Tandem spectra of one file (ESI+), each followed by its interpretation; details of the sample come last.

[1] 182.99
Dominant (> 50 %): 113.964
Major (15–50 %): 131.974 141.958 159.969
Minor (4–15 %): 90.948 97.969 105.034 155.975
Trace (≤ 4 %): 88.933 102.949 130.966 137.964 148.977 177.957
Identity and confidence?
Likely inorganic or metal-containing ion. (p = 0.80). Observed at 227 s.

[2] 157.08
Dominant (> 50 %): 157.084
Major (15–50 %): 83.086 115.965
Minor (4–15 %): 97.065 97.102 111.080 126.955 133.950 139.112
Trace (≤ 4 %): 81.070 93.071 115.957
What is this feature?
By mass alone: 97.102 C7H13+, 93.071 C7H9+, 83.086 C6H11+, 81.070 C6H9+. Observed at 228 s.

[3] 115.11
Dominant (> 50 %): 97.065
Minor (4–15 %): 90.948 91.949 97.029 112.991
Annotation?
Unassigned. Observed at 228 s.

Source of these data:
Organism: Streptomyces albus
MS platform: Q Exactive
Preparation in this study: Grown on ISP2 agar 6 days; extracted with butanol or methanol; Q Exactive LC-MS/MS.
Strain: J1074
Medium: ISP2 agar
Extract: methanol
Time: 6 days
Data set: Streptomyces albus J1074
